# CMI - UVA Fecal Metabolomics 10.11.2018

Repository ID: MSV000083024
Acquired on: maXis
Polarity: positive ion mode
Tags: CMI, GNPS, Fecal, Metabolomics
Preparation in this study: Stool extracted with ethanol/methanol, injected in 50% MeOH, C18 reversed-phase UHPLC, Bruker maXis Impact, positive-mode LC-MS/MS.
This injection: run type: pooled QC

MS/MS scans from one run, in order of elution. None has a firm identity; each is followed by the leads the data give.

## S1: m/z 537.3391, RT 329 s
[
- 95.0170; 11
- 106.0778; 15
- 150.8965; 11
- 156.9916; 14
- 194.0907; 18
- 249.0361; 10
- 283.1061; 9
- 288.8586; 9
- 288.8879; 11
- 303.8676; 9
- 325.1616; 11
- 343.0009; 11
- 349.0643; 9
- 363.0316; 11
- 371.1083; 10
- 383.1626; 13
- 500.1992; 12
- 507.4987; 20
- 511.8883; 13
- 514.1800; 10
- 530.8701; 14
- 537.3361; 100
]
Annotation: Best ion formula, uncertain: C28H50NaO8+. A better scan would help confirm this. Some main peaks are unassigned, so the spectrum may be mixed.

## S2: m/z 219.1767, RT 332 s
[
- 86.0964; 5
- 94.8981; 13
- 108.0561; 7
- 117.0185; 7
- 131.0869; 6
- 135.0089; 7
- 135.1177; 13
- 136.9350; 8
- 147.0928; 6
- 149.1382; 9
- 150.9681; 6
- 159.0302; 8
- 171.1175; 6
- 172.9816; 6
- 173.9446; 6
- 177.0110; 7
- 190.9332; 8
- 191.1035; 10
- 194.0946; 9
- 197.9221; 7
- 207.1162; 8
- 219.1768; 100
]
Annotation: No confident match or formula.

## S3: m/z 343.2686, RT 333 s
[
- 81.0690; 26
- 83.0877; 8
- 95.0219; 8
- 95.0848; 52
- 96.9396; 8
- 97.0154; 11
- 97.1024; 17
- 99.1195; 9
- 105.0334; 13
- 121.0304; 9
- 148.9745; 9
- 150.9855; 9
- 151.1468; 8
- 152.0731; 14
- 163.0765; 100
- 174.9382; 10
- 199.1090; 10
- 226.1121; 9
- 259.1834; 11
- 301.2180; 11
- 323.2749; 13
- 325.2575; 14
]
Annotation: Neutral losses: H2O to 325.2575.

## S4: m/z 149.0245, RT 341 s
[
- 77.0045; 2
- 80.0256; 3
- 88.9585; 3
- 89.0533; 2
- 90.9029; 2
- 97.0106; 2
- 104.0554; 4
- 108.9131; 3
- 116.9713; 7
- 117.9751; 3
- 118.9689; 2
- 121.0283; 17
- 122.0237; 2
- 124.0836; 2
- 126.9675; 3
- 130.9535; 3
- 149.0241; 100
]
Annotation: Ion formula C8H5O3+; adduct and structure open. A better scan would help confirm this.

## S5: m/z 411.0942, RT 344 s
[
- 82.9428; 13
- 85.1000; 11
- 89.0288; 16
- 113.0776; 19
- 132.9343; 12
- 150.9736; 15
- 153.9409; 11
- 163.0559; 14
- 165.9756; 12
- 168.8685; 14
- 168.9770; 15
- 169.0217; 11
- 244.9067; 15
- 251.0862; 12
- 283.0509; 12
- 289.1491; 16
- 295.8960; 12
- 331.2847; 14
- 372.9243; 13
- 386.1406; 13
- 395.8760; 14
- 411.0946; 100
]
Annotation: Best ion formula, uncertain: C20H15F3N2NaO3+. Another ion of the same compound would help confirm this. Some main peaks are unassigned, so the spectrum may be mixed.

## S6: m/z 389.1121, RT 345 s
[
- 85.0646; 9 = C5H9O+
- 91.0551; 12
- 92.0509; 9 = C3H7FNO+
- 149.0440; 12
- 150.0421; 13 = C7H6N2O2+•
- 167.0544; 38
- 168.0614; 20 = C9H8F2N+
- 169.0363; 11
- 190.9962; 19 = C7H2F3O3+
- 191.9998; 9
- 207.0335; 40 = C10H6FNO3+•
- 208.0347; 12
- 209.0136; 17
- 223.0643; 100
- 224.0660; 18
- 225.0460; 93
- 226.0411; 26
- 227.0240; 17
- 227.0453; 18 = C12H7N2O3+
- 281.0589; 17 = C18H8F3+
- 299.0664; 45
- 300.0638; 28
]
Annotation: Best ion formula, uncertain: C20H16F3N2O3+. Estimated probability 0.85.

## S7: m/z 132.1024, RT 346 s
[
- 84.0828; 3
- 85.0255; 2
- 86.0966; 100 = C5H12N+ (loss of CH2O2)
- 87.0998; 4
- 89.0017; 3
- 92.0033; 3
- 92.9039; 2
- 97.0065; 2
- 98.0061; 7
- 107.0138; 3
- 117.9596; 4
- 121.0221; 3
- 121.9688; 2
- 132.1036; 26 = C6H14NO2+ (precursor)
]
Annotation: Likely formula C6H13NO2 ([M+H]+, ion C6H14NO2+). Likely class: Carboxylic acids and derivatives. A better scan would help confirm this. Estimated probability 0.93.
Possible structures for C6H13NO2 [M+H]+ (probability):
- Leucine, CC(C)CC(N)C(=O)O: 0.47
- Isoleucine, CCC(C)C(N)C(=O)O: 0.06
- none of these: 0.47

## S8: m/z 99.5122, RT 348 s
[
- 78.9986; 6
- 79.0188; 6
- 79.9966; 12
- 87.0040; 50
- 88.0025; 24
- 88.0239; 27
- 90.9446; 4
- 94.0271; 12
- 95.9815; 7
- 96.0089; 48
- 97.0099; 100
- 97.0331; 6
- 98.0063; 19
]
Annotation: Unassigned.

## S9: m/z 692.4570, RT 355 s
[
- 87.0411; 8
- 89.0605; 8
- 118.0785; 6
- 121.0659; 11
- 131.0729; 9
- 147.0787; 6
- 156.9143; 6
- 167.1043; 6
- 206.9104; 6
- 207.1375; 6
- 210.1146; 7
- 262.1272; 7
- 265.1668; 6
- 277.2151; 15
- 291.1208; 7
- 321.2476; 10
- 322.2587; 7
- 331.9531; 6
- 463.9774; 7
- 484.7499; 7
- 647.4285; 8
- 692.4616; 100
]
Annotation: Best ion formula, uncertain: C35H66NO12+. This spectrum alone may not be enough to confirm it.

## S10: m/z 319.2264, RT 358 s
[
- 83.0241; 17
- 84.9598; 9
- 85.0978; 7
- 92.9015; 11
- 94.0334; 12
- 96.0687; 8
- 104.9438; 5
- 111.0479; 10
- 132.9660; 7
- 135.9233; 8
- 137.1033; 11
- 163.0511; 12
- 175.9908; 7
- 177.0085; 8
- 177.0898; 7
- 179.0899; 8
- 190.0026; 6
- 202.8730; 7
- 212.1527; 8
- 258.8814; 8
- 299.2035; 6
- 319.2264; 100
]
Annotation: Best ion formula, uncertain: C18H32NaO3+. Another ion of the same compound would help confirm this.

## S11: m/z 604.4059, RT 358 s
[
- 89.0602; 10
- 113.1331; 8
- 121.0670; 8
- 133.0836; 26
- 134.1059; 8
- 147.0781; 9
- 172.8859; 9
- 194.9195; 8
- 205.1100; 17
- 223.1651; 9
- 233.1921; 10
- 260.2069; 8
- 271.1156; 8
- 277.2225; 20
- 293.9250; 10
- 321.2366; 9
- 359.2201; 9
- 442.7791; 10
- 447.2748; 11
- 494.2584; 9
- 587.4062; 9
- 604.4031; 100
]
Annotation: Not annotated.

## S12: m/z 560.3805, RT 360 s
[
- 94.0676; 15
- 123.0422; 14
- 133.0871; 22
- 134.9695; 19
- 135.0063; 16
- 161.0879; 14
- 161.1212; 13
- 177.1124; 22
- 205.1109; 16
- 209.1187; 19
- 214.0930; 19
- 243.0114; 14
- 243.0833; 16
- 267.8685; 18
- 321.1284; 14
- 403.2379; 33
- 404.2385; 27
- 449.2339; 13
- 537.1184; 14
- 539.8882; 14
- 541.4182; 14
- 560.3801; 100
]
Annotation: Best ion formula, uncertain: C29H54NO9+. This spectrum alone may not be enough to confirm it.

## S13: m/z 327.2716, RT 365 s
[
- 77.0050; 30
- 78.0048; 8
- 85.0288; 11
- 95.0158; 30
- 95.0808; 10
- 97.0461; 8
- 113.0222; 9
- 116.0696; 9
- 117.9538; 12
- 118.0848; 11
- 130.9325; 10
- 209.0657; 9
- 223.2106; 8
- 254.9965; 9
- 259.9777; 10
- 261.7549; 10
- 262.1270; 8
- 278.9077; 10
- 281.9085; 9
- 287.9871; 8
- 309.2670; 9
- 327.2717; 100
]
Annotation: No annotation.

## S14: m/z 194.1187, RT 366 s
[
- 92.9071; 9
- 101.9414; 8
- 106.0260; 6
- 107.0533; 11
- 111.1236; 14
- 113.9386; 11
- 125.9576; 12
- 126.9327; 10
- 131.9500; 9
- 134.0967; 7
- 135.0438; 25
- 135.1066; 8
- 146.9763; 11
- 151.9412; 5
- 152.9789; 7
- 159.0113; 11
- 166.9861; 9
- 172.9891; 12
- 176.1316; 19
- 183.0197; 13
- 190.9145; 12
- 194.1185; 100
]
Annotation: Ion formula C11H16NO2+; adduct and structure open. A better scan would help confirm this.

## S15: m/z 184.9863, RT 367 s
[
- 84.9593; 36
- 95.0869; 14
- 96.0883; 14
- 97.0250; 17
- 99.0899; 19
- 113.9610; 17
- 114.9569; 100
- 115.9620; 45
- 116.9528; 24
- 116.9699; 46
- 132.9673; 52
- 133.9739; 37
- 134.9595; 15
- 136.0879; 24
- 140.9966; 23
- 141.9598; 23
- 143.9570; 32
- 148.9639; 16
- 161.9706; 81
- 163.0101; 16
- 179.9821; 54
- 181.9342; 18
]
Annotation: Neutral losses: 2 H2O to 148.9639, CO2 to 140.9966.

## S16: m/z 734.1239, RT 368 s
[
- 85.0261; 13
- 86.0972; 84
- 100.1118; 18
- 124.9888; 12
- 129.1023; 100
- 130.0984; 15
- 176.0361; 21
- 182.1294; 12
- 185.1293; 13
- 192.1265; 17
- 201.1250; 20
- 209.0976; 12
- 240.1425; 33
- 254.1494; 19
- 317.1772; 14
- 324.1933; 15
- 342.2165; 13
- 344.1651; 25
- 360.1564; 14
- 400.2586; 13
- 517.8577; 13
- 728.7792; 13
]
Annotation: No confident match or formula.

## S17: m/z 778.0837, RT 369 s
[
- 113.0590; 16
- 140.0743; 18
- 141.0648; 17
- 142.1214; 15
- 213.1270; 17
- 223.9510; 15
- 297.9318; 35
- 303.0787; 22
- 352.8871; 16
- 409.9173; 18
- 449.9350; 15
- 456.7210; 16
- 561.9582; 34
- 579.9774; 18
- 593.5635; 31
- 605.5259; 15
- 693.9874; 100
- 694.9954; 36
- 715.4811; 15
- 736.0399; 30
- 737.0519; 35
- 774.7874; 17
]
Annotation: Neutral losses: C3H6 to 736.0399.

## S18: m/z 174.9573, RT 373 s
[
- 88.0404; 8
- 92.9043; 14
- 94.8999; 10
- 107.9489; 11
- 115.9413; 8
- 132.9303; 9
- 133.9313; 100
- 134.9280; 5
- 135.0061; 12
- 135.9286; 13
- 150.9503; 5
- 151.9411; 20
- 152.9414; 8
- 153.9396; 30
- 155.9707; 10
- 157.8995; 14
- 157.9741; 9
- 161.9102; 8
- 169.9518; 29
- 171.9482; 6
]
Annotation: Reads as inorganic or metal-containing ion. A better scan would help confirm this. Estimated probability 0.78.

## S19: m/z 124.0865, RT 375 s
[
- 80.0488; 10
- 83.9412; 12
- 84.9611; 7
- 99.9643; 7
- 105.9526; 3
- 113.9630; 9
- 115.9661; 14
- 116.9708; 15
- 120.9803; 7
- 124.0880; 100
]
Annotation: Best ion formula, uncertain: C6H10N3+. A better scan would help confirm this.

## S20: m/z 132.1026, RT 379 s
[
- 78.9970; 3
- 85.9445; 4
- 86.0966; 100 = C5H12N+ (loss of CH2O2)
- 87.1021; 15
- 88.0016; 3
- 89.0031; 7
- 91.0087; 3
- 97.0085; 3
- 97.0647; 3
- 98.0098; 3
- 99.0240; 4
- 105.0108; 3
- 106.0180; 6
- 109.0184; 5
- 110.0165; 4
- 110.9133; 6
- 111.0205; 5
- 112.0444; 3
- 113.9644; 8
- 120.0233; 3
- 121.0221; 4
- 132.1030; 45 = C6H14NO2+ (precursor)
]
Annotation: Likely formula C6H13NO2 ([M+H]+, ion C6H14NO2+). Likely class: Carboxylic acids and derivatives. A better scan would help confirm this. Estimated probability 0.93.
Possible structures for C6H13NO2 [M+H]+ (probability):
- Leucine, CC(C)CC(N)C(=O)O: 0.47
- Isoleucine, CCC(C)C(N)C(=O)O: 0.06
- none of these: 0.47

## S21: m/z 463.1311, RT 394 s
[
- 94.0640; 15
- 105.0323; 15
- 133.9724; 16
- 167.0475; 22 = C4H11N2O3S+
- 169.9657; 15
- 180.9171; 16
- 191.0000; 32 = C4H6F3O3S+
- 223.0658; 55 = C14H8FN2+
- 224.0699; 27
- 225.0430; 100
- 226.0440; 35
- 265.0180; 27
- 281.0412; 15
- 282.0703; 15
- 283.0324; 14
- 284.0336; 31
- 297.0809; 34 = C20H10FN2+
- 299.0640; 100
- 300.0637; 22
- 301.0525; 19 = C14H12F3O2S+
- 355.0656; 50
- 356.0761; 22 = C19H15FNO3S+
]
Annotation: Ion formula C23H22F3N2O3S+; adduct and structure open. A better scan would help confirm this. Estimated probability 0.98.

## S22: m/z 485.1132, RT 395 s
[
- 101.0568; 4
- 124.0993; 5
- 153.0878; 4
- 168.0529; 4
- 175.0743; 4
- 203.1214; 3
- 223.0691; 3
- 225.0454; 6
- 226.0459; 4
- 231.1088; 4
- 267.0117; 3
- 299.0667; 4
- 301.0659; 3
- 312.2955; 4
- 357.0659; 5
- 357.1497; 3 = C22H21FNNaO+•
- 373.0865; 3
- 403.7962; 3
- 440.8523; 5
- 460.6820; 3
- 477.4916; 4
- 485.1140; 100 = C23H21F3N2NaO3S+ (precursor)
]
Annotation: Best ion formula, uncertain: C23H21F3N2NaO3S+. Another ion of the same compound would help confirm this. Estimated probability 0.85.
